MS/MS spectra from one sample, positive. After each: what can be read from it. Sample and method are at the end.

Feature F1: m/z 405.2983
m/z 95.0854 intensidad 73 <C7H11+>, m/z 97.0645 intensidad 54 <C6H9O+>, m/z 121.1010 intensidad 78 <C9H13+>, m/z 128.9531 intensidad 91, m/z 135.1167 intensidad 68 <C10H15+>, m/z 149.0229 intensidad 1000 <C8H5O3+>, m/z 208.0687 intensidad 74, m/z 322.2101 intensidad 115, m/z 387.3667 intensidad 55, m/z 388.2556 intensidad 165
Assignment: Tentative composition C25H41O4+. (p = 0.66). tR 2107 s.

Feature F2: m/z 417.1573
m/z 147.0201 intensidad 109 <C5H8O3P+>, m/z 147.1165 intensidad 575 <C11H15+>, m/z 165.0307 intensidad 128, m/z 215.1425 intensidad 99 <C15H19O+>, m/z 223.0513 intensidad 131 <C11H12O3P+>, m/z 229.0020 intensidad 600 <C5H11O6P2+>, m/z 279.1135 intensidad 84 <C15H20O3P+>, m/z 305.0332 intensidad 103 <C11H15O6P2+>, m/z 361.0953 intensidad 200 <C15H23O6P2+ (C4H8 lost)>, m/z 417.1582 intensidad 1000 <C19H31O6P2+ precursor>
Assignment: Likely formula C19H30O6P2 ([M+H]+, ion C19H31O6P2+). (p = 0.81). tR 2177 s.
Ranked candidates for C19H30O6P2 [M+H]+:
  CC(C)(C)c1ccc(OP2OCC3(COP(O)OC3)CO2)c(C(C)(C)C)c1 0.50
  none of these 0.50

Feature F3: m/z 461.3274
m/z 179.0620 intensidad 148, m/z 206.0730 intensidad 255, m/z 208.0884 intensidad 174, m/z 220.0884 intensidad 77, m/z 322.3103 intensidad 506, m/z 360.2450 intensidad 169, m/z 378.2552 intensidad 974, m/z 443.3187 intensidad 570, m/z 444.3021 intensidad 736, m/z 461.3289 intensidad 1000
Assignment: Losses from the precursor: NH3 to 444.3021, H2O to 443.3187. Candidate ion formulas, none certain: C28H46ClN2O+ (score 0.58, explains 100%). Top candidate: [M+H]+ of C28H45ClN2O. If C28H46ClN2O+: assigned ions: 444.3021 C28H43ClNO+, 443.3187 C28H44ClN2+, 378.2552 C23H37ClNO+, 360.2450 C23H35ClN+, 322.3103 C21H40NO+, 220.0884 C13H15ClN+, 208.0884 C12H15ClN+, 206.0730 C12H13ClN+, 179.0620 C11H12Cl+. tR 2173 s.

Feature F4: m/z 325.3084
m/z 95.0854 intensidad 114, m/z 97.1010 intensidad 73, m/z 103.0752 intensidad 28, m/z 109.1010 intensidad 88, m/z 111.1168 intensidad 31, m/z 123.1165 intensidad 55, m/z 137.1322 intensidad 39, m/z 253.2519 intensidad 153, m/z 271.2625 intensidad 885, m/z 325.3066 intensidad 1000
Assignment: Candidate ion formulas, none certain: C21H41O2+ (score 0.88, explains 97%). Top candidate: [M+H]+ of C21H40O2. If C21H41O2+: peaks explained: 271.2625 C17H35O2+, 253.2519 C17H33O+, 137.1322 C10H17+, 123.1165 C9H15+, 109.1010 C8H13+, 97.1010 C7H13+, 95.0854 C7H11+. tR 2113 s.

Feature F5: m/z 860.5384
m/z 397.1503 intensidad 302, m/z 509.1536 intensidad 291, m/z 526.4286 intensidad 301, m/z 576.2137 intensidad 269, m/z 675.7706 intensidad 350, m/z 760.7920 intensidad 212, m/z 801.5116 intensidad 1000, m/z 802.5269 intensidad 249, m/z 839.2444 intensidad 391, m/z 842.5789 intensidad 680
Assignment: Tentative composition C48H79NO10P+. Another ion of the same compound would help confirm this. tR 2159 s.

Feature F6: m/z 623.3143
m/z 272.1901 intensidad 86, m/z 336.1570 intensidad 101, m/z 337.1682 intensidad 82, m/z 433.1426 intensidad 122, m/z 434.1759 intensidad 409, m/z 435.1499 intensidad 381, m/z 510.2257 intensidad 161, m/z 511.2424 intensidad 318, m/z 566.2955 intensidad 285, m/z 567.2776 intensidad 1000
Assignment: Candidate ion formulas, none certain: C31H47N2O11+ (score 0.10, explains 82%). tR 2128 s.

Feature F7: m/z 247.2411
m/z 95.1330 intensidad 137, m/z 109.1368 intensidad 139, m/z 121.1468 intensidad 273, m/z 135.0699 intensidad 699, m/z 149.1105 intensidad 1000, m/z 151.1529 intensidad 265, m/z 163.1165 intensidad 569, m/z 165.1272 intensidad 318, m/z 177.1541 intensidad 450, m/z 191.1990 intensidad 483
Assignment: Ion formula C18H31+; adduct and structure open. This scan alone may not settle the call. Much of the strong signal is not assigned to this ion. tR 2018 s.

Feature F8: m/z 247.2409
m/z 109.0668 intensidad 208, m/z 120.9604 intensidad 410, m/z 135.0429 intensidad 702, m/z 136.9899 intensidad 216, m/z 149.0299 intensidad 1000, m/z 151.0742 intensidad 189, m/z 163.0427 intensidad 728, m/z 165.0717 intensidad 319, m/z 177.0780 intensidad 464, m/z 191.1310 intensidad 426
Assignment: Ion formula C18H31+; adduct and structure open. This scan alone may not settle the call. Much of the strong signal is not assigned to this ion. tR 2173 s.

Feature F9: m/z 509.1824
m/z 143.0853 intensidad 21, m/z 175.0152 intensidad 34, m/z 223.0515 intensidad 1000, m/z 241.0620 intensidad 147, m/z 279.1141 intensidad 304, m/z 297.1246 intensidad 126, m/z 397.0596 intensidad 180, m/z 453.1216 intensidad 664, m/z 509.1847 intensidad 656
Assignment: Reads as metal adduct ion. (p = 0.66). tR 2134 s.

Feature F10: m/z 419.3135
m/z 128.9532 intensidad 54, m/z 147.1157 intensidad 66 <C11H15+>, m/z 148.1200 intensidad 50, m/z 149.0229 intensidad 1000 <C8H5O3+>, m/z 208.0690 intensidad 129, m/z 230.0058 intensidad 50, m/z 336.2249 intensidad 178, m/z 360.8363 intensidad 48, m/z 363.1020 intensidad 45, m/z 402.2731 intensidad 201
Assignment: Tentative composition C26H43O4+. This scan alone may not settle the call. (p = 0.88). tR 2170 s.

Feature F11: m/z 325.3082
m/z 95.0854 intensidad 1000 <C7H11+>, m/z 97.1011 intensidad 588 <C7H13+>, m/z 109.1008 intensidad 718 <C8H13+>, m/z 111.1163 intensidad 247 <C8H15+>, m/z 123.1162 intensidad 427 <C9H15+>, m/z 128.9523 intensidad 203, m/z 135.1163 intensidad 233 <C10H15+>, m/z 257.2468 intensidad 785 <C16H33O2+ (C5H8 lost)>, m/z 265.9865 intensidad 437, m/z 271.2609 intensidad 287
Assignment: Tentative composition C21H41O2+. (p = 0.79). tR 2033 s.

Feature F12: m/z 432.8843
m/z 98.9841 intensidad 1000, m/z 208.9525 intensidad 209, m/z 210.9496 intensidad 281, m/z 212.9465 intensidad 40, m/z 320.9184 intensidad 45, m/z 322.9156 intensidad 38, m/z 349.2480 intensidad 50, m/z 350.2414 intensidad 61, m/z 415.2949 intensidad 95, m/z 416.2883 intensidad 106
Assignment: Reads as inorganic or metal-containing ion. (p = 0.80). tR 2005 s.

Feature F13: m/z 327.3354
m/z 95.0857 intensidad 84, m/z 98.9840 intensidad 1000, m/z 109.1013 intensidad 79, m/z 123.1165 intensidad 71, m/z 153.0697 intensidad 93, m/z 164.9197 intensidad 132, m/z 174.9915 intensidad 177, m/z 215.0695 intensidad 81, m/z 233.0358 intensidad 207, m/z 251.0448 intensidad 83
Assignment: Low-mass fragments fit 123.1165 C9H15+, 109.1013 C8H13+, 95.0857 C7H11+. tR 2020 s.

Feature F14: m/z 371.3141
m/z 101.0595 intensidad 379 <C5H9O2+>, m/z 111.0439 intensidad 881 <C6H7O2+>, m/z 116.9677 intensidad 201, m/z 129.0543 intensidad 755 <C6H9O3+>, m/z 147.0649 intensidad 167 <C6H11O4+>, m/z 185.1171 intensidad 69 <C10H17O3+>, m/z 195.0355 intensidad 1000, m/z 268.9496 intensidad 79, m/z 285.0085 intensidad 46, m/z 310.9969 intensidad 60
Assignment: Ion formula C22H43O4+; adduct and structure open. (p = 0.98). tR 1981 s.

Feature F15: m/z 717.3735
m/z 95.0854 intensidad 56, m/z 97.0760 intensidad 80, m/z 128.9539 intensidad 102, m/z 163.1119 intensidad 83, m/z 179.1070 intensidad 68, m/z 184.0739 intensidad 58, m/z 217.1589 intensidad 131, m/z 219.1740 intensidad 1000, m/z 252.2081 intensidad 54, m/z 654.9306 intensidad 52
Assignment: Low-mass fragments fit 163.1119 C11H15O+, 97.0760 C5H9N2+, 95.0854 C7H11+. tR 2163 s.

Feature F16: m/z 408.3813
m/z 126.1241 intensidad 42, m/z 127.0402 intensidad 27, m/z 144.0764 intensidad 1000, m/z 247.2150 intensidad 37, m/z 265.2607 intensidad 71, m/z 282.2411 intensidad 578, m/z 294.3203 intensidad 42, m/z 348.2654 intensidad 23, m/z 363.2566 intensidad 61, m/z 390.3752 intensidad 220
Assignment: Ion formula C26H50NO2+; adduct and structure open. This scan alone may not settle the call. tR 2037 s.

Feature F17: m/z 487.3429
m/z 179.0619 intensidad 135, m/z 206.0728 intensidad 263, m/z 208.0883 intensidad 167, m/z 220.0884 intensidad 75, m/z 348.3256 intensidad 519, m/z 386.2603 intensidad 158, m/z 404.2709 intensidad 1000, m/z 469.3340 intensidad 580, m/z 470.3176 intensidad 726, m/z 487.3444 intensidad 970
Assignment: Losses from the precursor: NH3 to 470.3176, H2O to 469.3340. Candidate ion formulas, none certain: C30H48ClN2O+ (score 0.53, explains 100%). Top candidate: [M+H]+ of C30H47ClN2O. If C30H48ClN2O+: assigned ions: 470.3176 C30H45ClNO+, 469.3340 C30H46ClN2+, 404.2709 C25H39ClNO+, 386.2603 C25H37ClN+, 348.3256 C23H42NO+, 220.0884 C13H15ClN+, 208.0883 C12H15ClN+, 206.0728 C12H13ClN+, 179.0619 C11H12Cl+. tR 2055 s.

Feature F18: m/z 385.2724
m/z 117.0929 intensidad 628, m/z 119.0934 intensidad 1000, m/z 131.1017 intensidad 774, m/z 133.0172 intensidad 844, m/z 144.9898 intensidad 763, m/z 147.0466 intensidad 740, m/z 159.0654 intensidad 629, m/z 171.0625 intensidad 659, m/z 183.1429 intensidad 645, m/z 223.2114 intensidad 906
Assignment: Ion formula C25H37O3+; adduct and structure open. This scan alone may not settle the call. Much of the strong signal is not assigned to this ion. tR 2089 s.

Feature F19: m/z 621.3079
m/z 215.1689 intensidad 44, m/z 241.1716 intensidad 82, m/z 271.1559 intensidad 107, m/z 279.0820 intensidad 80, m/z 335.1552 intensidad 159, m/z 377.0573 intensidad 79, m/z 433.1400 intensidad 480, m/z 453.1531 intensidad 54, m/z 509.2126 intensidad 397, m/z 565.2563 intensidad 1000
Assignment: Ion formula C33H51O7P2+; adduct and structure open. This scan alone may not settle the call. tR 2120 s.

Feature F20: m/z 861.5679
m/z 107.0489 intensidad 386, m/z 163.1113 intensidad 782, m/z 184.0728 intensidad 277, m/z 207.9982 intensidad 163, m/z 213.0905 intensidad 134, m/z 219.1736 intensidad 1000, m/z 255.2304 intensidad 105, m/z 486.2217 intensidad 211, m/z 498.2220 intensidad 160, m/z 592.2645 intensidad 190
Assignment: Low-mass fragments fit 163.1113 C11H15O+, 107.0489 C7H7O+. tR 1993 s.

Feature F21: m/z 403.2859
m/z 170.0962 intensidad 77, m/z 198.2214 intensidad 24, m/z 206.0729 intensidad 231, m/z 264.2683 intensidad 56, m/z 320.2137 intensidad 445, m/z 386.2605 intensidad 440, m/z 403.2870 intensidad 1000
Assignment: Losses from the precursor: NH3 to 386.2605. Candidate ion formulas, none certain: C25H40ClN2+ (score 0.51, explains 100%). Top candidate: [M+H]+ of C25H39ClN2. If C25H40ClN2+: fragment formulas: 386.2605 C25H37ClN+, 320.2137 C20H31ClN+, 264.2683 C18H34N+, 206.0729 C12H13ClN+, 198.2214 C13H28N+, 170.0962 C12H12N+. tR 2051 s.

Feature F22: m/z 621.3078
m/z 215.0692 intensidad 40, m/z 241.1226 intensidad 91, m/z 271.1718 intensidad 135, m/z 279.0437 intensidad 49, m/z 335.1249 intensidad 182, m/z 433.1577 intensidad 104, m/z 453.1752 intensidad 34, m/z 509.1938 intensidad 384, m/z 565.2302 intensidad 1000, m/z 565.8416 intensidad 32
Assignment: Ion formula C33H51O7P2+; adduct and structure open. This scan alone may not settle the call. Much of the strong signal is not assigned to this ion. tR 2180 s.

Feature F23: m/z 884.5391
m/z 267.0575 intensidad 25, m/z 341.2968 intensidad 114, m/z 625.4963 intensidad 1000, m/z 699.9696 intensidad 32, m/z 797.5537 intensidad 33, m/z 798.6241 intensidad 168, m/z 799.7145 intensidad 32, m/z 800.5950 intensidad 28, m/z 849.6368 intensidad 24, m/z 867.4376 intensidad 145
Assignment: Tentative composition C50H79NO10P+. This scan alone may not settle the call. (p = 0.70). tR 2081 s.

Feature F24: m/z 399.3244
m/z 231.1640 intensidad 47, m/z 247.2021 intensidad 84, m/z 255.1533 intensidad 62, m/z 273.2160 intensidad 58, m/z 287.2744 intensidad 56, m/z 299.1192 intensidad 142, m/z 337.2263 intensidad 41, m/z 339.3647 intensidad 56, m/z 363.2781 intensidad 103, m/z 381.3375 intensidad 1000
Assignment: Tentative composition C27H43O2+. This scan alone may not settle the call. Much of the strong signal is not assigned to this ion. tR 2057 s.

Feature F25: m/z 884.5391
m/z 184.0729 intensidad 804 <C5H15NO4P+>, m/z 255.0997 intensidad 54 <C9H20O6P+>, m/z 298.1022 intensidad 54, m/z 341.3044 intensidad 132 <C21H41O3+>, m/z 410.2838 intensidad 58 <C30H36N+>, m/z 421.1919 intensidad 104 <C26H30O3P+>, m/z 465.2407 intensidad 122, m/z 513.2373 intensidad 102 <C29H38O6P+>, m/z 600.2313 intensidad 82, m/z 797.5027 intensidad 1000
Assignment: Tentative composition C50H79NO10P+. This scan alone may not settle the call. (p = 0.70). tR 2083 s.

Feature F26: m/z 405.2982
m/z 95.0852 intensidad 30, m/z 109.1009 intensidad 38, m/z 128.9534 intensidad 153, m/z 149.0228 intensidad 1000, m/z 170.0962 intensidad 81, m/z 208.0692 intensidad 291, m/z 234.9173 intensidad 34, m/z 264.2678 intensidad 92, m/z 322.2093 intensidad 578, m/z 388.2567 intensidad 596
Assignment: Tentative composition C25H41O4+. tR 2030 s.

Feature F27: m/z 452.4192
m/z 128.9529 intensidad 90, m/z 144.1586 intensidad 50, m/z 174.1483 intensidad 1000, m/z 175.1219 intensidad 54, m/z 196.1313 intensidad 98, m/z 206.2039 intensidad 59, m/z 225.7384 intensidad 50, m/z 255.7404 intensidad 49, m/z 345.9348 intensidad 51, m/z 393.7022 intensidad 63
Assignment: Candidate ion formulas, none certain: C27H54N3O2+ (score 0.11, explains 32%). tR 2058 s.

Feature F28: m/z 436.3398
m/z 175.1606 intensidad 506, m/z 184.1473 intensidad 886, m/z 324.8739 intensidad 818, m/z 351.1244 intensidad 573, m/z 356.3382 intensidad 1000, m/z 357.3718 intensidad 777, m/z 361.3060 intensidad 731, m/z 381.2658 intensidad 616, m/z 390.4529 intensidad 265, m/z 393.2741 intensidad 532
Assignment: Tentative composition C26H46NO4+. Much of the strong signal is not assigned to this ion. tR 2168 s.

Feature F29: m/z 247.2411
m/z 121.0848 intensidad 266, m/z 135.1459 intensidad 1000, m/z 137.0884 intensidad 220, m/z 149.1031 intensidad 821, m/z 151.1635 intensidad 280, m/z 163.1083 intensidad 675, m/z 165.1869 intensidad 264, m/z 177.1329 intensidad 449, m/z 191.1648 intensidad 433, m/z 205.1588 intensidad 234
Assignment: Ion formula C18H31+; adduct and structure open. This scan alone may not settle the call. Much of the strong signal is not assigned to this ion. tR 2083 s.

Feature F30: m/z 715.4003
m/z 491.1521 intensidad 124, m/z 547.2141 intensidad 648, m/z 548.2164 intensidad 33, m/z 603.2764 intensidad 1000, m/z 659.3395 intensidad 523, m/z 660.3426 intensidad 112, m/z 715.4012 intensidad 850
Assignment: Losses from the precursor: C4H8 to 659.3395. Candidate ion formulas, none certain: C38H60NaO11+ (score 0.47, explains 80%); C40H59O11+ (score 0.20, explains 80%). tR 2024 s.

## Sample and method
Source: Mus musculus
Instrument: LTQ Orbitrap Velos
Sample metadata: treatment: West Nile virus E218A mutant; extract: MPLEx chloroform/methanol, lipid phase; strain: C57BL/6J; time: 4 days; material: brain cortex; method: LC-MS/MS lipidomics, positive mode, C18 150 mm
Title: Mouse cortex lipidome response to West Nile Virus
